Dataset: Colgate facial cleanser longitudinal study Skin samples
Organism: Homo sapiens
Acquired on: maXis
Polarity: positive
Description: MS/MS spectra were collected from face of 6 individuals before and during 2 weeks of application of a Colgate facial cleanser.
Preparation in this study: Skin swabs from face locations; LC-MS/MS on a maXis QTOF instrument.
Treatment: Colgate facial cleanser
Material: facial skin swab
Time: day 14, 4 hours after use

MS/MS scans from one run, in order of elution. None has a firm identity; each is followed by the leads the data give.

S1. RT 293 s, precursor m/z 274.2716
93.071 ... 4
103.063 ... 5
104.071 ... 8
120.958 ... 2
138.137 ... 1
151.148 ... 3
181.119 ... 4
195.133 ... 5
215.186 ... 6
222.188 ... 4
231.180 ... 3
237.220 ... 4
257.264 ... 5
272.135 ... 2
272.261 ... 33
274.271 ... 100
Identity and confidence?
Composition C16H36NO2+; not identified further. This scan alone may not settle the call.

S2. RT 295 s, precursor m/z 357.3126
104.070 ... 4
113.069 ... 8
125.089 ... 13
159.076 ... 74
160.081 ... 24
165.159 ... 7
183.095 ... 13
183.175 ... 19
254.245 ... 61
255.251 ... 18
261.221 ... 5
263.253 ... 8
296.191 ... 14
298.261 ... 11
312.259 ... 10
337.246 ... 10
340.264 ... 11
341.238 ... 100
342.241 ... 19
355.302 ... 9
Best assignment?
Ion formula probably C20H41N2O3+. This scan alone may not settle the call. Some main peaks are unassigned, so the spectrum may be mixed.

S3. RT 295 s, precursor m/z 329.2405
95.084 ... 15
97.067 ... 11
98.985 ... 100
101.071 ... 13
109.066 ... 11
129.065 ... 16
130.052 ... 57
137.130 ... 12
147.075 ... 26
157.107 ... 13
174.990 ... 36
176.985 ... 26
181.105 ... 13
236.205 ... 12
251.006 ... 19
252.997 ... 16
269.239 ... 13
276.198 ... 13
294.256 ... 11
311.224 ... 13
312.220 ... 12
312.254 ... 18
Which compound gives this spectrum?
Composition C17H33N2O4+; not identified further. This scan alone may not settle the call. Some main peaks are unassigned, so the spectrum may be mixed.

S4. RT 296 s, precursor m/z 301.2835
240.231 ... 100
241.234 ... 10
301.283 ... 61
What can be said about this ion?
Likely lauramidopropyl dimethylamine oxide, CCCCCCCCCCCC(=O)NCCC[N+](C)(C)[O-] or a close isomer (C17H36N2O2, [M+H]+). Estimated probability 0.76.
Chance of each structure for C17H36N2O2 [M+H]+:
lauramidopropyl dimethylamine oxide, CCCCCCCCCCCC(=O)NCCC[N+](C)(C)[O-], p=0.76
not listed, p=0.24
Peak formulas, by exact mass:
240.231: C15H30NO+ loss of C2H7NO
301.283: C17H37N2O2+ precursor

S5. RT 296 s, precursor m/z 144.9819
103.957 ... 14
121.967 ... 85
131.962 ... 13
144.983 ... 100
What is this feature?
Likely iron adduct ion: FeC3H7NO2+. Estimated probability 0.95.

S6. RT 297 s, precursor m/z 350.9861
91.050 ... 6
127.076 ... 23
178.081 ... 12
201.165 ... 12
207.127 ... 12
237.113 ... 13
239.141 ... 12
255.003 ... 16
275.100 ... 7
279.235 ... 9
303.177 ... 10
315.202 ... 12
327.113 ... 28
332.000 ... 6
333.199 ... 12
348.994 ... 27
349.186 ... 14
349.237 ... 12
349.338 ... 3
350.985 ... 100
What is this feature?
Ion formula probably C10H13KN2NaO4S2+. This ion alone may not settle the call.

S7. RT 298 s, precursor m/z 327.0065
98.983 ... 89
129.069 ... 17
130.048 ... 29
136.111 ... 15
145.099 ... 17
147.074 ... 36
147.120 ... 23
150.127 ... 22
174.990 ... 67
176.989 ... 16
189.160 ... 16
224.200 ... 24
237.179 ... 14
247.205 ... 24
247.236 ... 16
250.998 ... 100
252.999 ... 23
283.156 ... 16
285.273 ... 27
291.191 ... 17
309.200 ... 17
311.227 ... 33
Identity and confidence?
Tentatively Tris(1-chloro-2-propyl)phosphate, CC(CCl)OP(=O)(OC(C)CCl)OC(C)CCl or a related isomer (C9H18Cl3O4P, [M+H]+). Some main peaks are unassigned, so the spectrum may be mixed.

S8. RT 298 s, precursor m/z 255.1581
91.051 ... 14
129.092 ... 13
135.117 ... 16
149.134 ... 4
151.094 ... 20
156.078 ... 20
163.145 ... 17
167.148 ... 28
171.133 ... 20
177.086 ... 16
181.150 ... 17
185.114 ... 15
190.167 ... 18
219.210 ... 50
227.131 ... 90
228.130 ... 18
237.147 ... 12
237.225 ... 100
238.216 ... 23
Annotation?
Ion formula probably C12H24NaO4+. This scan alone may not settle the call.

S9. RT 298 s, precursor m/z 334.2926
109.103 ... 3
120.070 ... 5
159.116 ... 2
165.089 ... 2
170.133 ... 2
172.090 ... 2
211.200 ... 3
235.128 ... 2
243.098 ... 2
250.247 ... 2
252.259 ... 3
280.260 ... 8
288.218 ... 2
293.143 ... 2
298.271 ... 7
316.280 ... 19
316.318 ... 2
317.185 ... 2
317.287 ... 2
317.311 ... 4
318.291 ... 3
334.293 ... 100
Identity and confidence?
Composition C18H40NO4+; not identified further. This scan alone may not settle the call.

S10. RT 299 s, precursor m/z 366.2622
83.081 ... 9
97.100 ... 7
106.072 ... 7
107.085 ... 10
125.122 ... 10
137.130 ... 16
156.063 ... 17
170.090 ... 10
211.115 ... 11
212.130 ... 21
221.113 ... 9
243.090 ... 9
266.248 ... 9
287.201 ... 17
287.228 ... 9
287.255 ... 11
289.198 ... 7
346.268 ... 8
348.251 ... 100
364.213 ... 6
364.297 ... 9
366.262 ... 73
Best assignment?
Ion formula probably C19H37NNaO4+. This ion alone may not settle the call. Estimated probability 0.59.
Peak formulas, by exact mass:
97.100: C7H13+
107.085: C8H11+
156.063: C5H11NNaO3+
221.113: C11H18NaO3+
266.248: C17H32NO+
348.251: C19H35NNaO3+ loss of H2O
366.262: C19H37NNaO4+ precursor

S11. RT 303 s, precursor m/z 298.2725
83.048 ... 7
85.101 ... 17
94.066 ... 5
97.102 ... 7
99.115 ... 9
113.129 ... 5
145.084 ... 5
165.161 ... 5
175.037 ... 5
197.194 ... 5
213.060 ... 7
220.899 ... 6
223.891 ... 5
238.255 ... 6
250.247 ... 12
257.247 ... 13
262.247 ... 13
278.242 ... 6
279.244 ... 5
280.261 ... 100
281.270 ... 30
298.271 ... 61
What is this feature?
Likely formula C18H35NO2 ([M+H]+, ion C18H36NO2+). Estimated probability 0.75.
Peak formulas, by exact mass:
83.048: C5H7O+
85.101: C6H13+
97.102: C7H13+
99.115: C7H15+
257.247: C16H33O2+ loss of C2H3N
280.261: C18H34NO+ loss of H2O
298.271: C18H36NO2+ precursor

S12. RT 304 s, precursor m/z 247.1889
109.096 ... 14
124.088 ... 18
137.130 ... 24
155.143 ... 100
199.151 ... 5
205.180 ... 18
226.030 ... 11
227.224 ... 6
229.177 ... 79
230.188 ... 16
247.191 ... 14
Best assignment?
Probably MG 10:0, C13H26O4, as [M+H]+. This scan alone may not settle the call. Estimated probability 0.73.
Peak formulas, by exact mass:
155.143: C10H19O+ loss of C3H8O3
205.180: C11H25O3+ loss of C2H2O
247.191: C13H27O4+ precursor

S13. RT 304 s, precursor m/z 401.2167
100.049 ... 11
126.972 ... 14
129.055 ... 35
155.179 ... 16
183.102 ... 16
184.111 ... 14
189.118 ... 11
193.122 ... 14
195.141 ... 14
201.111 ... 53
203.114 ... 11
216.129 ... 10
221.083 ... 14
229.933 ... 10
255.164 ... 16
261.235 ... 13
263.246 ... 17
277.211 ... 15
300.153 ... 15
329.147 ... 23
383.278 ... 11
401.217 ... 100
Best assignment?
Composition C20H33O8+; not identified further. This scan alone may not settle the call.

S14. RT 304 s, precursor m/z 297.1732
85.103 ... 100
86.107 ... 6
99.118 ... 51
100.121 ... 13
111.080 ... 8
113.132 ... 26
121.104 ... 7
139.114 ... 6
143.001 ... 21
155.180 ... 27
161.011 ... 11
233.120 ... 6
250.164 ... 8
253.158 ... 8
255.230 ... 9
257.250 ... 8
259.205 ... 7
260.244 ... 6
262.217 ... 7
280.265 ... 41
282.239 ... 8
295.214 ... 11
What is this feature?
Low-mass fragments fit 155.180 C11H23+, 113.132 C8H17+, 99.118 C7H15+. No formula scored well. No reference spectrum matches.

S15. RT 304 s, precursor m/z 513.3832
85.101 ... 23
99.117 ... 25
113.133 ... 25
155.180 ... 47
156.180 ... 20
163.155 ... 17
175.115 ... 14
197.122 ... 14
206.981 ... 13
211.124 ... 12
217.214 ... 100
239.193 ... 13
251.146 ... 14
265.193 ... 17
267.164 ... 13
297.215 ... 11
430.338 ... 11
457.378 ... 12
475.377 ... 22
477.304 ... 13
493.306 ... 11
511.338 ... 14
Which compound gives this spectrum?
Low-mass fragments fit 163.155 C6H19N4O+, 155.180 C11H23+, 113.133 C8H17+, 99.117 C7H15+, 85.101 C6H13+. No formula scored well. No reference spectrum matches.

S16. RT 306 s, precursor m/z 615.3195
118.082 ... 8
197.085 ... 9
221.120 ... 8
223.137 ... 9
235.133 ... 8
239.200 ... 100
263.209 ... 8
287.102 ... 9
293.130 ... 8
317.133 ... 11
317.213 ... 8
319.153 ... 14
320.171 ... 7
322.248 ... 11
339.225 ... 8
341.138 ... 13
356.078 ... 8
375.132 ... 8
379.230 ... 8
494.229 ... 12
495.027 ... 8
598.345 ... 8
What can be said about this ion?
Ion formula probably C26H56NaO10S2+. This scan alone may not settle the call. Estimated probability 0.77.
Peak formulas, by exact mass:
197.085: C7H17O4S+
221.120: C10H21O3S+
223.137: C10H23O3S+
235.133: C14H19O3+
239.200: C15H27O2+
375.132: C13H27O10S+

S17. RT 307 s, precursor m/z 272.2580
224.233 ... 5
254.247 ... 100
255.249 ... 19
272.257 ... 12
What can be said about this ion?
Likely formula C16H33NO2 ([M+H]+, ion C16H34NO2+). This scan alone may not settle the call. Estimated probability 0.92.
Peak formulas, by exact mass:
254.247: C16H32NO+ loss of H2O
272.257: C16H34NO2+ precursor

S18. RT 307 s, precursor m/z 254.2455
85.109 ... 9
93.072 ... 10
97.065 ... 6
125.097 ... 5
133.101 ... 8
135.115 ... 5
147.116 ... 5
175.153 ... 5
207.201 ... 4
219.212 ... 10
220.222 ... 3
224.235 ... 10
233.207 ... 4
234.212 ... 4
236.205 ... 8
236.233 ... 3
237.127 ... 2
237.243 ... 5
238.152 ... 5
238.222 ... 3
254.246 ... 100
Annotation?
Composition C16H32NO+; not identified further. This scan alone may not settle the call.

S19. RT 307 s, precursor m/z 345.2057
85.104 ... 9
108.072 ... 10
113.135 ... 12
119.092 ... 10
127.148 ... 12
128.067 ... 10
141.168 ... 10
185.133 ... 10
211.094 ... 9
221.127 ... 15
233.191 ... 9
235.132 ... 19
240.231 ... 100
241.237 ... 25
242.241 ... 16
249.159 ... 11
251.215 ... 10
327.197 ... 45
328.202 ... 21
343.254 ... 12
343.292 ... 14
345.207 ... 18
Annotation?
Ion formula probably C21H29O4+. Some main peaks are unassigned, so the spectrum may be mixed.

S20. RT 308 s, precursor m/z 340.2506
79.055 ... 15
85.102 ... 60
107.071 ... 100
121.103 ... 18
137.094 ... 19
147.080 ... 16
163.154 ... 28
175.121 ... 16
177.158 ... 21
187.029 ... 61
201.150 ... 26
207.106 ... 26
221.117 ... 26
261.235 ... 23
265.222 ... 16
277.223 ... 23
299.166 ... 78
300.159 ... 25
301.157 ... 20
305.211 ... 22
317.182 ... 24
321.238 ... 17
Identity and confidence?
Low-mass fragments fit 85.102 C6H13+, 79.055 C6H7+. No formula scored well. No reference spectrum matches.

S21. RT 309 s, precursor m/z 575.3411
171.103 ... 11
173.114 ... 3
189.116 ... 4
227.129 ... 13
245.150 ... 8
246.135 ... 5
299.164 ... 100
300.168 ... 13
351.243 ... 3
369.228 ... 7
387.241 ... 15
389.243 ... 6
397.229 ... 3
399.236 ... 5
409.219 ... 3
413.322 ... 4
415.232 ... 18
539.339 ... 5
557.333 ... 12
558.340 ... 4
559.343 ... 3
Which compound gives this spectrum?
Composition C29H51O11+; not identified further. This scan alone may not settle the call. Estimated probability 0.94.
Peak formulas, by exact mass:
227.129: C12H19O4+
299.164: C19H23O3+
369.228: C20H33O6+
399.236: C21H35O7+
415.232: C21H35O8+
557.333: C29H49O10+ loss of H2O

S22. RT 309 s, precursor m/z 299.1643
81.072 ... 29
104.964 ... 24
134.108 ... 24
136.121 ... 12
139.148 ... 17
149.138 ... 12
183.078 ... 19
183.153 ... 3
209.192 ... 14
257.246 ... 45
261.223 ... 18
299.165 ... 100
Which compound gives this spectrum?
Ion formula probably C19H23O3+. This scan alone may not settle the call.
